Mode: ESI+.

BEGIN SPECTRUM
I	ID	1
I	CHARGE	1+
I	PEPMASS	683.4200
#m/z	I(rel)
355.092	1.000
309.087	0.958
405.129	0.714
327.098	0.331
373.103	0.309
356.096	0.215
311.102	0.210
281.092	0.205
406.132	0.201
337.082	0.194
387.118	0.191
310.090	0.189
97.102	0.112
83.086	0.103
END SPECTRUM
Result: By mass alone: 97.102 C7H13+, 83.086 C6H11+. Formula: undetermined. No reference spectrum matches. RT = 6.1 min

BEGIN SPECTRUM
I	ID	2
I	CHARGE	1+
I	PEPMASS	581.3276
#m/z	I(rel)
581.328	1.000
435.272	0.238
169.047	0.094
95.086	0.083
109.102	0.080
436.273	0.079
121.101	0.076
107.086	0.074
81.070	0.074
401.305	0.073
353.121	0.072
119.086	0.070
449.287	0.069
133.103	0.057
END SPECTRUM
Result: Ion formula probably C29H50NaO10+. RT = 5.6 min.
Assigned peaks: 81.070: C6H9+; 95.086: C7H11+; 107.086: C8H11+; 109.102: C8H13+; 119.086: C9H11+; 121.101: C9H13+; 169.047: C6H10NaO4+; 353.121: C15H22NaO8+; 435.272: C23H40NaO6+ loss of C6H10O4; 449.287: C24H42NaO6+ loss of C5H8O4; 581.328: C29H50NaO10+ precursor

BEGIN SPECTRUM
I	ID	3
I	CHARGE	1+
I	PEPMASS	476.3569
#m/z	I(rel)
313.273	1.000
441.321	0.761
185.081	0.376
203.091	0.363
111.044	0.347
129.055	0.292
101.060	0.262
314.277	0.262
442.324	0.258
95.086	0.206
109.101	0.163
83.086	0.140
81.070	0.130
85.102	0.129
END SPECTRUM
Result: Ion formula probably C25H50NO7+. RT = 5.7 min.
Assigned peaks: 81.070: C6H9+; 83.086: C6H11+; 85.102: C6H13+; 95.086: C7H11+; 101.060: C5H9O2+; 109.101: C8H13+; 111.044: C6H7O2+; 129.055: C6H9O3+; 185.081: C9H13O4+; 203.091: C9H15O5+; 313.273: C19H37O3+ loss of C6H13NO4; 441.321: C25H45O6+ loss of H2O + NH3

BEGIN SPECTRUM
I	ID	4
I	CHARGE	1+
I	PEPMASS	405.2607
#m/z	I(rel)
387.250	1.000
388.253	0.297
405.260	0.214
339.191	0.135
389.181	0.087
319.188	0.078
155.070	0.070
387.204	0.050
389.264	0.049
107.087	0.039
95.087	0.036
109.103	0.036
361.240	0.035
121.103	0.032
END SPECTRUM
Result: Ion formula probably C22H38NaO5+. Another ion of the same compound would help confirm this. Estimated probability 0.71. RT = 5.3 min.
Assigned peaks: 155.070: C8H11O3+; 319.188: C17H28NaO4+ loss of C5H10O; 387.250: C22H36NaO4+ loss of H2O; 405.260: C22H38NaO5+ precursor

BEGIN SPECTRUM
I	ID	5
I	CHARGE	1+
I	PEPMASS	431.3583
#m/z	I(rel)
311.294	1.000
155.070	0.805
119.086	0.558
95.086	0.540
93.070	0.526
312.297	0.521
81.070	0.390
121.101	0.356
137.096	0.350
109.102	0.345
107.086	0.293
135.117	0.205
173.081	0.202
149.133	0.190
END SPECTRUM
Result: By mass alone: 149.133 C11H17+, 135.117 C10H15+, 121.101 C9H13+, 119.086 C9H11+, 109.102 C8H13+, 107.086 C8H11+, 95.086 C7H11+, 93.070 C7H9+, 81.070 C6H9+. Formula: undetermined. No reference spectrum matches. RT = 5.9 min

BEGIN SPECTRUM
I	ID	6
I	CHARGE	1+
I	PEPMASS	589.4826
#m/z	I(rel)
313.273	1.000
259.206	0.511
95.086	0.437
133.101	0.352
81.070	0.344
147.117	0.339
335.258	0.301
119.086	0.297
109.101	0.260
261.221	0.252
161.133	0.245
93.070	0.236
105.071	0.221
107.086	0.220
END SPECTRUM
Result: C37H65O5+; most likely C37H64O5 as [M+H]+. No structure assigned. Estimated probability 0.90. RT = 6.5 min.
Assigned peaks: 81.070: C6H9+; 93.070: C7H9+; 95.086: C7H11+; 107.086: C8H11+; 109.101: C8H13+; 119.086: C9H11+; 133.101: C10H13+; 147.117: C11H15+; 161.133: C12H17+; 259.206: C18H27O+; 261.221: C18H29O+; 313.273: C19H37O3+; 335.258: C21H35O3+

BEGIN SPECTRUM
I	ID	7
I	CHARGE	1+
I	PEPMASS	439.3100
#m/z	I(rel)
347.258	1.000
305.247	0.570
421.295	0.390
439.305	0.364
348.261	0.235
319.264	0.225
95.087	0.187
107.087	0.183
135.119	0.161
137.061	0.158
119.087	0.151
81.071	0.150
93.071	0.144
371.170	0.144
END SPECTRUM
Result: Formula: undetermined. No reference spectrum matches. RT = 5.1 min

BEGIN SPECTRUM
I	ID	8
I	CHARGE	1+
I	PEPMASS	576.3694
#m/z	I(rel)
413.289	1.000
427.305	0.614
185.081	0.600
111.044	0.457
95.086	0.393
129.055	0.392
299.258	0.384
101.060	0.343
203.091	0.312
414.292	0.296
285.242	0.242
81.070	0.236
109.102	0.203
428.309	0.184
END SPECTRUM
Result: By mass alone: 111.044 C6H7O2+, 109.102 C8H13+, 101.060 C5H9O2+, 95.086 C7H11+, 81.070 C6H9+. Formula: undetermined. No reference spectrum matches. RT = 5.6 min

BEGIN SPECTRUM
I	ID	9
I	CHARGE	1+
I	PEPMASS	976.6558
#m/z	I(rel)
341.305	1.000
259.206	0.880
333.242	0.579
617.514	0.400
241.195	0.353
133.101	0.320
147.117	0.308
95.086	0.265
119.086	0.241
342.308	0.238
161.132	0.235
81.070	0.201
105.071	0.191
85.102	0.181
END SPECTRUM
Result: By mass alone: 161.132 C12H17+, 147.117 C11H15+, 133.101 C10H13+, 119.086 C9H11+, 95.086 C7H11+, 85.102 C6H13+, 81.070 C6H9+. Formula: undetermined. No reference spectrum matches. RT = 6.2 min

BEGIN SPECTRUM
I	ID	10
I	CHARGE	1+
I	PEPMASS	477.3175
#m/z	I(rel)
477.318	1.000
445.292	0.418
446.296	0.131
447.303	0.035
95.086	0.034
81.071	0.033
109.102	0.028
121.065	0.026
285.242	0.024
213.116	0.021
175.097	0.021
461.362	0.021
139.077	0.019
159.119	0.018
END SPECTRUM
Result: Losses from the precursor: CH4O to 445.292. By mass alone: 121.065 C8H9O+, 109.102 C8H13+, 95.086 C7H11+. Formula: undetermined. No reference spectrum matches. RT = 5.6 min

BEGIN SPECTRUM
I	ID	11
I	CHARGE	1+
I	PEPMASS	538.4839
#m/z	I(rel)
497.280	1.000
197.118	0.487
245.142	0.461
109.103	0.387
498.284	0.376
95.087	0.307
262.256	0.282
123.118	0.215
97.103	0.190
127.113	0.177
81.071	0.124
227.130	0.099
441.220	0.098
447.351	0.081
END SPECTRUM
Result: Ion formula probably C33H64NO4+. Some main peaks are unassigned, so the spectrum may be mixed. RT = 6.4 min

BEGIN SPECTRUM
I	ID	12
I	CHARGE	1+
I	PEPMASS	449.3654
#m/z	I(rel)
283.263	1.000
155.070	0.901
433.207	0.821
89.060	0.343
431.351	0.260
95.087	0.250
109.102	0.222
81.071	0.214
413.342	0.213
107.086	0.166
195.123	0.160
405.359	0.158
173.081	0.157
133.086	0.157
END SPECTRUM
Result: By mass alone: 133.086 C6H13O3+, 109.102 C8H13+, 107.086 C8H11+, 89.060 C4H9O2+, 81.071 C6H9+. Commonly read as 133.086 (polyethylene glycol unit), 89.060 (polyethylene glycol unit), though other structures fit. Formula: undetermined. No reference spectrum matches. RT = 5.9 min

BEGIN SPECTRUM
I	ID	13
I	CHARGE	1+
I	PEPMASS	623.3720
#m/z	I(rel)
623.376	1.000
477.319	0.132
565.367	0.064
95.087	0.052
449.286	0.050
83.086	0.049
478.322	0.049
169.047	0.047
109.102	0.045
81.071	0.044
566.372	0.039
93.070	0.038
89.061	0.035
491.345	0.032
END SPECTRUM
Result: By mass alone: 109.102 C8H13+, 93.070 C7H9+, 83.086 C6H11+, 81.071 C6H9+. Formula: undetermined. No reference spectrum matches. RT = 5.7 min

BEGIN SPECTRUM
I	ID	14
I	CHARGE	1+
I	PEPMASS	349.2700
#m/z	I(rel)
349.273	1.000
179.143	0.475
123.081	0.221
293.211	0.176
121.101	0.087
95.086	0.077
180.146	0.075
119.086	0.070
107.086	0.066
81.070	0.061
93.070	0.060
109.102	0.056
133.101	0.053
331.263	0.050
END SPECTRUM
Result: By mass alone: 133.101 C10H13+, 123.081 C8H11O+, 121.101 C9H13+, 119.086 C9H11+, 109.102 C8H13+, 107.086 C8H11+, 95.086 C7H11+, 93.070 C7H9+, 81.070 C6H9+. Formula: undetermined. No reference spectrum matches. RT = 5.5 min

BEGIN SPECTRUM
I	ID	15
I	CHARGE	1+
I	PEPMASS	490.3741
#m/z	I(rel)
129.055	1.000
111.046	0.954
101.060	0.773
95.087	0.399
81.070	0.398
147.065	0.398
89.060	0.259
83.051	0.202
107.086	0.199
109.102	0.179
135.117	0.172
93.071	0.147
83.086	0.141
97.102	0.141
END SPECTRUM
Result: Ion formula probably C26H52NO7+. Estimated probability 0.57. RT = 5.9 min.
Assigned peaks: 81.070: C6H9+; 83.086: C6H11+; 93.071: C7H9+; 97.102: C7H13+; 101.060: C5H9O2+; 107.086: C8H11+; 109.102: C8H13+; 129.055: C6H9O3+; 135.117: C10H15+; 147.065: C6H11O4+

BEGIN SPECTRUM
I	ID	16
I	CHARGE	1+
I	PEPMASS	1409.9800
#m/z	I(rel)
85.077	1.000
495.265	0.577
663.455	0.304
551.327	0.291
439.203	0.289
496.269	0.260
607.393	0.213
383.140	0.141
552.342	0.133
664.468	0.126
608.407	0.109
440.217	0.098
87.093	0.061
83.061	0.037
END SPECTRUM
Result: By mass alone: 87.093 C4H11N2+, 85.077 C4H9N2+. Formula: undetermined. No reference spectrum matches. RT = 6.0 min

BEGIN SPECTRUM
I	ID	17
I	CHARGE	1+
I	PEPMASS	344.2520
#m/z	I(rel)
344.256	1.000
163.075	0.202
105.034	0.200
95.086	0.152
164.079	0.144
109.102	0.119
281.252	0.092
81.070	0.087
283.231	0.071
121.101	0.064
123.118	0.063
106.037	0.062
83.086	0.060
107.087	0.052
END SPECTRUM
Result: By mass alone: 121.101 C9H13+, 109.102 C8H13+, 95.086 C7H11+, 83.086 C6H11+, 81.070 C6H9+. Formula: undetermined. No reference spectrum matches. RT = 5.3 min

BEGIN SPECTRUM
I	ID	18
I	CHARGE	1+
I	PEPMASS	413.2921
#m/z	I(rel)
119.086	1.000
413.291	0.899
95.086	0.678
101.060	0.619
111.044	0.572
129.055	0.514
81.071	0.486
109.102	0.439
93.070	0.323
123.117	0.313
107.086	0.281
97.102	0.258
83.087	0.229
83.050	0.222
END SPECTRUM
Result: Ion formula probably C23H41O6+. RT = 5.6 min.
Assigned peaks: 83.050: C5H7O+; 93.070: C7H9+; 95.086: C7H11+; 97.102: C7H13+; 101.060: C5H9O2+; 107.086: C8H11+; 109.102: C8H13+; 111.044: C6H7O2+; 119.086: C9H11+; 129.055: C6H9O3+; 413.291: C23H41O6+ precursor

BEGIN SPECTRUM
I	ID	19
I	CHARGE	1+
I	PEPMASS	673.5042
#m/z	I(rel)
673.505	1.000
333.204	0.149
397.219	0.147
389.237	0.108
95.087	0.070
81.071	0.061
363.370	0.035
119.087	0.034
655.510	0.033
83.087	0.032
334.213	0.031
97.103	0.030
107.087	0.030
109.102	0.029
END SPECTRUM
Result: Ion formula probably C41H69O7+. Another ion of the same compound would help confirm this. RT = 6.5 min

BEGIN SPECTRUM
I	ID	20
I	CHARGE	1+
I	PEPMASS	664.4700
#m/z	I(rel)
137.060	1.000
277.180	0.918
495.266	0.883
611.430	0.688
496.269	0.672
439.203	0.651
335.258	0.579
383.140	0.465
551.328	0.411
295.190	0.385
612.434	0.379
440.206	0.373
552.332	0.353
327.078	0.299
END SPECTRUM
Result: Formula: undetermined. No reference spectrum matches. RT = 5.8 min

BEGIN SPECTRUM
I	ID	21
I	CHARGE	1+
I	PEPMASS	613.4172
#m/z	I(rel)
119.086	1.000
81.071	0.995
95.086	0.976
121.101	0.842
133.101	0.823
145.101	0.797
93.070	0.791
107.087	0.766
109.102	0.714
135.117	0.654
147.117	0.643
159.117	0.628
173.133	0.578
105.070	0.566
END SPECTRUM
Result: By mass alone: 173.133 C13H17+, 159.117 C12H15+, 147.117 C11H15+, 145.101 C11H13+, 135.117 C10H15+, 133.101 C10H13+, 121.101 C9H13+, 119.086 C9H11+, 109.102 C8H13+, 105.070 C8H9+, 95.086 C7H11+, 93.070 C7H9+, 81.071 C6H9+. Candidate ion formulas, none certain: C30H61O12+ (score 0.26, explains 95%); C31H57N4O8+ (score 0.11, explains 95%). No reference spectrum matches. RT = 6.1 min

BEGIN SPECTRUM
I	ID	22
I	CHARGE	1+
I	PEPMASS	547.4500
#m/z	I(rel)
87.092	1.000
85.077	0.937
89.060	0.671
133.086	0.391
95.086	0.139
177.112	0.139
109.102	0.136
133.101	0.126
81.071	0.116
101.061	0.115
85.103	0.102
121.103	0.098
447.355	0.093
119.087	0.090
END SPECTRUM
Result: By mass alone: 133.101 C10H13+, 109.102 C8H13+, 101.061 C5H9O2+, 95.086 C7H11+, 89.060 C4H9O2+, 87.092 C4H11N2+, 85.077 C4H9N2+. Commonly read as 89.060 (polyethylene glycol unit), though other structures fit. Formula: undetermined. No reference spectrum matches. RT = 6.2 min

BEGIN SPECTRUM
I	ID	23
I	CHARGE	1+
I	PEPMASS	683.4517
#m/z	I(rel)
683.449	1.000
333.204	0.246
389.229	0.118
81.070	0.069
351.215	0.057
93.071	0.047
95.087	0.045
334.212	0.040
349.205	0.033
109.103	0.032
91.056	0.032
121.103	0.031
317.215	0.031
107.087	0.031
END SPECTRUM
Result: C39H64NaO8+; most likely C39H64O8 as [M+Na]+. No structure assigned. Estimated probability 0.88. RT = 5.6 min.
Assigned peaks: 81.070: C6H9+; 93.071: C7H9+; 333.204: C18H30NaO4+; 351.215: C18H32NaO5+; 683.449: C39H64NaO8+ precursor

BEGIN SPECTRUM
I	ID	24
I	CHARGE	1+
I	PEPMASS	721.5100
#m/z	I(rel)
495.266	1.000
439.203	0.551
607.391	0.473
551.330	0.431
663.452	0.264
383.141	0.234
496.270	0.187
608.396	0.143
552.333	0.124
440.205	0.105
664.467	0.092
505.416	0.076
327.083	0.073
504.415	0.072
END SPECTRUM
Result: Ion formula probably C44H70N2O4P+. Another ion of the same compound would help confirm this. Estimated probability 0.61. RT = 6.0 min.
Assigned peaks: 439.203: C26H32O4P+; 495.266: C30H40O4P+; 551.330: C34H48O4P+ loss of C10H22N2; 607.391: C38H56O4P+ loss of C6H14N2

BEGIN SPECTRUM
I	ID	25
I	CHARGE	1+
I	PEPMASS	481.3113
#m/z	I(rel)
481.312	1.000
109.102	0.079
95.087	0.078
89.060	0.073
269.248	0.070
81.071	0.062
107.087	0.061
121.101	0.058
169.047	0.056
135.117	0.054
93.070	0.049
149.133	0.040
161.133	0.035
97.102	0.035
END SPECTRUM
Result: Ion formula probably C25H46NaO7+. Another ion of the same compound would help confirm this. RT = 5.7 min

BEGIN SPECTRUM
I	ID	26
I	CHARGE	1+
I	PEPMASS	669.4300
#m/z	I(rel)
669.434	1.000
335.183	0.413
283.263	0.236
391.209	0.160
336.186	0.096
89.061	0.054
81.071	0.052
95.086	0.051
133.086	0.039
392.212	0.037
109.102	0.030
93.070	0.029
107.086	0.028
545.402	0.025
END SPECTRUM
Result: C38H62NaO8+; most likely C38H62O8 as [M+Na]+. No structure assigned. Another ion of the same compound would help confirm this. Estimated probability 0.70. RT = 5.8 min.
Assigned peaks: 81.071: C6H9+; 93.070: C7H9+; 95.086: C7H11+; 107.086: C8H11+; 109.102: C8H13+; 283.263: C18H35O2+; 335.183: C17H28NaO5+; 391.209: C20H32NaO6+; 669.434: C38H62NaO8+ precursor

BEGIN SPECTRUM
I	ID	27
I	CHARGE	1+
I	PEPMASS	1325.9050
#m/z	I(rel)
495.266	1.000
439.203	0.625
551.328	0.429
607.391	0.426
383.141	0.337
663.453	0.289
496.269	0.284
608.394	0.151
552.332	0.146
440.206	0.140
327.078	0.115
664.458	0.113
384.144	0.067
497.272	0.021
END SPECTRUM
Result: Likely Tris(2,4-di-tert-butylphenyl)phosphate, CC(C)(C)c1ccc(OP(=O)(Oc2ccc(C(C)(C)C)cc2C(C)(C)C)Oc2ccc(C(C)(C)C)cc2C(C)(C)C)c(C(C)(C)C)c1 (C42H63O4P, [2M+H]+). Another ion of the same compound would help confirm this. Estimated probability 0.70. RT = 6.0 min

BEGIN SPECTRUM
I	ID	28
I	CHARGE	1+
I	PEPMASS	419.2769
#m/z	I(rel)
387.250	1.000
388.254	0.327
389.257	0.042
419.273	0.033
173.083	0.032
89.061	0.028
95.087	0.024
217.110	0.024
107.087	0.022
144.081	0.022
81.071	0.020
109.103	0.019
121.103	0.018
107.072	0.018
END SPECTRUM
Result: Ion formula probably C23H40NaO5+. Estimated probability 0.59. RT = 5.6 min.
Assigned peaks: 387.250: C22H36NaO4+ loss of CH4O; 419.273: C23H40NaO5+ precursor

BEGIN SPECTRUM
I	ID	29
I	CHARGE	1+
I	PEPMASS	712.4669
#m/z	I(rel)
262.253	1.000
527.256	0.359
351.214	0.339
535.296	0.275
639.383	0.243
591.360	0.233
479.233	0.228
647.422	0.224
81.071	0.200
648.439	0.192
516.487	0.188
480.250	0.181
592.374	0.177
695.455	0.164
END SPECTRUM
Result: Formula: undetermined. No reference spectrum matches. RT = 6.5 min

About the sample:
Species: Zea mays
Instrument: Q-Exactive
Health: healthy
Method: Q-Exactive LC-MS/MS
Study: 3D-Maize I
